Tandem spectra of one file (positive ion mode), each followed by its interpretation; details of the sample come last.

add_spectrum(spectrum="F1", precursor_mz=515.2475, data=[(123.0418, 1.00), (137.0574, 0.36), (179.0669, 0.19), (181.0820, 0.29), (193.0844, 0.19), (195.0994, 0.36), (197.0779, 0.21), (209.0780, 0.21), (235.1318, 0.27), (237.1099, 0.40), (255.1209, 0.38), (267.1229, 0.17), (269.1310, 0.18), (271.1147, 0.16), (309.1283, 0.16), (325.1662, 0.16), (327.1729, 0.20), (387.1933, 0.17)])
Ion formula probably C21H35N6O9+. This spectrum alone may not be enough to confirm it. Observed at 9.7 min.
Peaks: 195.0994 = C7H11N6O+ | 327.1729 = C19H23N2O3+

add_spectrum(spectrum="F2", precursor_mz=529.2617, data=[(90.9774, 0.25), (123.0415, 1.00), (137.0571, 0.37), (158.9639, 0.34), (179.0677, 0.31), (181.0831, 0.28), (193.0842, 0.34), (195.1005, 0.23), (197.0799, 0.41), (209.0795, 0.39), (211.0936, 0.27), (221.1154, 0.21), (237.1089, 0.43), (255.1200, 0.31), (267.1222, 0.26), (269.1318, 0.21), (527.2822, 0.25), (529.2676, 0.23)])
Candidate ion formulas, none certain: C24H42NaO11+, score 0.12. Observed at 10.5 min.

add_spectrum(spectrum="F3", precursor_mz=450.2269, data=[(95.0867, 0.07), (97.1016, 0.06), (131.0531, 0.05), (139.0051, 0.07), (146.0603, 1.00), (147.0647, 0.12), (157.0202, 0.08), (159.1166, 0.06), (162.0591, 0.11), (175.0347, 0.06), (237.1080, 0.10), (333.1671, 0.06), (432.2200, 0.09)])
Ion C27H32NO5+, likely [M+H]+ of C27H31NO5; structure open. Observed at 5.4 min.
Peaks: 95.0867 = C7H11+ | 97.1016 = C7H13+ | 146.0603 = C9H8NO+ | 159.1166 = C12H15+ | 333.1671 = C19H25O5+ | 432.2200 = C27H30NO4+ (H2O lost)

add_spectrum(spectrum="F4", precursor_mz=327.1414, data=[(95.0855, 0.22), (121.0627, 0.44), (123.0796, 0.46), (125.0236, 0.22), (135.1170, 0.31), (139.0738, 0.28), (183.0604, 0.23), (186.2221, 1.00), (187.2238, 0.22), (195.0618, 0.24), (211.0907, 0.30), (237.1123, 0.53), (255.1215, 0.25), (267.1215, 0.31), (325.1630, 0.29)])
Mass differences fit C2H4O2 to 267.1215. By mass alone: 135.1170 C10H15+, 95.0855 C7H11+. Observed at 7.4 min.

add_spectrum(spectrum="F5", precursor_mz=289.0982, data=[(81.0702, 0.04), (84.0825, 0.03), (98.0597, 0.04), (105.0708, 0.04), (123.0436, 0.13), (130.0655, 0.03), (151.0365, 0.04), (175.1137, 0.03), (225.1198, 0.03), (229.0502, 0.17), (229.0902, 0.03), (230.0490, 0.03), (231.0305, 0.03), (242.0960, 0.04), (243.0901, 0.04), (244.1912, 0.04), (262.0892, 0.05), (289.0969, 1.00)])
Ion formula probably C18H13N2O2+. Observed at 3.2 min.
Peaks: 130.0655 = C9H8N+ | 243.0901 = C17H11N2+ (CH2O2 lost) | 289.0969 = C18H13N2O2+ precursor
Chance of each structure for C18H12N2O2 [M+H]+: Xantocillin, [C-]#[N+]C(=Cc1ccc(O)cc1)C(=Cc1ccc(O)cc1)[N+]#[C-], p=36% | not listed, p=64%

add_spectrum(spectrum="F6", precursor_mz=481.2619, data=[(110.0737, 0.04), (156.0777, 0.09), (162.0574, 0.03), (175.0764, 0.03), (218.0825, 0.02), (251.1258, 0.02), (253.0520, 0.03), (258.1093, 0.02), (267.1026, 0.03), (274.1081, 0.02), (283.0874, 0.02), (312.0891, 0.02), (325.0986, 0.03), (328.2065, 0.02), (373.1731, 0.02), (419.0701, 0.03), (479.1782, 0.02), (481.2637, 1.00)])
Ion formula probably C20H42NaO11+. Another ion of the same compound would help confirm this. Observed at 3.2 min.

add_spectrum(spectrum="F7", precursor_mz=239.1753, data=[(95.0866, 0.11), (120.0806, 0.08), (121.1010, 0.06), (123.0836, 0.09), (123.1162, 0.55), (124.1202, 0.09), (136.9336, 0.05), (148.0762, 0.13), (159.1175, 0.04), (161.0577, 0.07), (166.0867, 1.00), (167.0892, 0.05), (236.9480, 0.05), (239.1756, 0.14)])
Tentatively 1-(2,2,6,6-tetramethylpiperidin-4-yl)pyrrolidine-2,5-dione, CC1(C)CC(N2C(=O)CCC2=O)CC(C)(C)N1 (C13H22N2O2, [M+H]+). Observed at 0.6 min.
Peaks: 95.0866 = C7H11+ | 120.0806 = C8H10N+ | 121.1010 = C9H13+ | 123.1162 = C9H15+ | 159.1175 = C12H15+ (CH8N2O2 lost) | 166.0867 = C9H12NO2+ (C4H11N lost) | 239.1756 = C13H23N2O2+ precursor
Chance of each structure for C13H22N2O2 [M+H]+: 1-(2,2,6,6-tetramethylpiperidin-4-yl)pyrrolidine-2,5-dione, CC1(C)CC(N2C(=O)CCC2=O)CC(C)(C)N1, p=51% | not listed, p=49%

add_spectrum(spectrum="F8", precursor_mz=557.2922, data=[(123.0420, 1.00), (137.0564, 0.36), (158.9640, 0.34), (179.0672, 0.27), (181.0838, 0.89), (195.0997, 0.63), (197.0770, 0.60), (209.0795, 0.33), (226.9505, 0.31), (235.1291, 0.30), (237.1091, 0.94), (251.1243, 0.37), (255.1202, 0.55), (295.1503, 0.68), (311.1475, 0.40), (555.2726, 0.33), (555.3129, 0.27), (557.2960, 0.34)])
Candidate ion formulas, none certain: C26H46NaO11+, score 0.09. Observed at 11.6 min.

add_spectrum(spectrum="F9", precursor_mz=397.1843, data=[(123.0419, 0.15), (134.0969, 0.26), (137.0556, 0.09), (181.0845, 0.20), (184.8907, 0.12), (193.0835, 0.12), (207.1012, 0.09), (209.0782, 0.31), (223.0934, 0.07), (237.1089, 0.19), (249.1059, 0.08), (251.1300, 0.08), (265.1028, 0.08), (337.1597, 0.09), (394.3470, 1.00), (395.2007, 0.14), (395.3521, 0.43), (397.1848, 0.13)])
Ion formula probably C18H30NaO8+. Much of the strong signal is not assigned to this ion. Observed at 9.7 min.

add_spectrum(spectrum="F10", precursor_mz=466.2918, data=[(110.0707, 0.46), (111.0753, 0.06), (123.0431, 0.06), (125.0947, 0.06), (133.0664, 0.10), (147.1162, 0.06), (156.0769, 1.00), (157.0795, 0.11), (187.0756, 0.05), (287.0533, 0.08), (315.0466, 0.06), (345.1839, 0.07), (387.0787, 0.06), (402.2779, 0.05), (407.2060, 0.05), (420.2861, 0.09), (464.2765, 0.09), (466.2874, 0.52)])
Ion formula probably C24H40N3O6+. This scan alone may not settle the call. Observed at 3.8 min.
Peaks: 110.0707 = C5H8N3+ | 147.1162 = C11H15+ | 156.0769 = C6H10N3O2+ | 187.0756 = C12H11O2+ | 402.2779 = C23H36N3O3+ (CH2O2 + H2O lost) | 420.2861 = C23H38N3O4+ (CH2O2 lost) | 466.2874 = C24H40N3O6+ precursor

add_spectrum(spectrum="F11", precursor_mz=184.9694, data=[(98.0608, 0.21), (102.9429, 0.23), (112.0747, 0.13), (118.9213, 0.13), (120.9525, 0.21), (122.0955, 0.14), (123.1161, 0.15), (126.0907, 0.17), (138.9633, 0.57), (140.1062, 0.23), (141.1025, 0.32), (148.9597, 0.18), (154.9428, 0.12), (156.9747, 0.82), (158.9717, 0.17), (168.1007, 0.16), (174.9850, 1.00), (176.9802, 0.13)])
Reads as inorganic or metal-containing ion. This scan alone may not settle the call. Observed at 0.2 min.

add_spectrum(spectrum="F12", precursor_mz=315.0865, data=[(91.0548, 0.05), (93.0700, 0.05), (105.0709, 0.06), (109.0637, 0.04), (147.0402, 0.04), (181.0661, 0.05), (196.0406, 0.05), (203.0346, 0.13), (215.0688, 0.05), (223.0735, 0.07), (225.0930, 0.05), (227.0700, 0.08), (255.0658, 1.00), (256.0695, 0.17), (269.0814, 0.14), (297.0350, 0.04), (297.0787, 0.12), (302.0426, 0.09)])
Ion C17H15O6+, likely [M+H]+ of C17H14O6; structure open. Observed at 4.1 min.
Peaks: 91.0548 = C7H7+ | 93.0700 = C7H9+ | 105.0709 = C8H9+ | 109.0637 = C7H9O+ | 181.0661 = C13H9O+ | 203.0346 = C11H7O4+ | 215.0688 = C13H11O3+ | 223.0735 = C15H11O2+ (C2H4O4 lost) | 227.0700 = C14H11O3+ (C3H4O3 lost) | 255.0658 = C15H11O4+ (C2H4O2 lost) | 269.0814 = C16H13O4+ (CH2O2 lost)
Chance of each structure for C17H14O6 [M+H]+: Phayomphenol a2, CC(=O)C1OC(=O)c2cc(O)cc(O)c2C1c1ccc(O)cc1, p=21% | CCC1OC2CC(=O)OC2C2=C1C(=O)c1c(O)cccc1C2=O, p=3% | not listed, p=76%

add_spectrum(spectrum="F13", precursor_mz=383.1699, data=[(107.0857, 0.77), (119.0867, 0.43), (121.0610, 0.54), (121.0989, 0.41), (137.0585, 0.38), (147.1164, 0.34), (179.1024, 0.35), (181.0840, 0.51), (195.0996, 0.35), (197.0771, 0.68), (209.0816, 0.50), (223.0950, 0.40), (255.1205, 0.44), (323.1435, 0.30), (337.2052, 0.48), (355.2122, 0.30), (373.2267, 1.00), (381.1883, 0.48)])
By mass alone: 147.1164 C11H15+, 119.0867 C9H11+, 107.0857 C8H11+. Observed at 7.0 min.

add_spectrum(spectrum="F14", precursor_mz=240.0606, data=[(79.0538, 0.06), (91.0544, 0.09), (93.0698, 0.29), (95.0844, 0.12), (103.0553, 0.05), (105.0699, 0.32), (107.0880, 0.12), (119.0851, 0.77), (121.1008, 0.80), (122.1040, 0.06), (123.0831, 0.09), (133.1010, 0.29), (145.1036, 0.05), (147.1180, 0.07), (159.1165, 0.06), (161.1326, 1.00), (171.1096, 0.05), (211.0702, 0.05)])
No annotation. Observed at 3.3 min.

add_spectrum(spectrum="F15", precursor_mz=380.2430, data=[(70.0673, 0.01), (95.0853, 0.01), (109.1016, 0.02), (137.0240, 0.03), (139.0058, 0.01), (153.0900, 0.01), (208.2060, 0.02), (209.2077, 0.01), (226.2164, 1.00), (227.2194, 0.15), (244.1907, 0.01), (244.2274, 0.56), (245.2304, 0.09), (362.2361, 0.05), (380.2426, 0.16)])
Ion C21H34NO5+, likely [M+H]+ of C21H33NO5; structure open. Observed at 4.4 min.
Peaks: 226.2164 = C14H28NO+ | 244.2274 = C14H30NO2+ | 380.2426 = C21H34NO5+ precursor

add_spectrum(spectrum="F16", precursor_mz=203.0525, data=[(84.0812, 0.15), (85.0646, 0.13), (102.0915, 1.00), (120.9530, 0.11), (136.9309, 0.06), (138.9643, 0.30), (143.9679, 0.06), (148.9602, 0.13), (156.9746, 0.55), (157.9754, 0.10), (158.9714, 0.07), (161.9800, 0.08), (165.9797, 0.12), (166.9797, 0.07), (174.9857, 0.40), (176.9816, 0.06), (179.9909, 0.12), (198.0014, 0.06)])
Reads as inorganic or metal-containing ion. This scan alone may not settle the call. Observed at 0.2 min.

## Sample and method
Organism: Ceratotherium simum simum
Acquired on: maXis
Study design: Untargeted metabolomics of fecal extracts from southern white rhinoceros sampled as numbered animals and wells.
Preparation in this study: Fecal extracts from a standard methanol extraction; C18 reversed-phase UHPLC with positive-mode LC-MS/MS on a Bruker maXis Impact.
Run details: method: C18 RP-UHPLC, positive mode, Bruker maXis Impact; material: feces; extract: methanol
Dataset: SD Zoo - TheWilds - Maxis
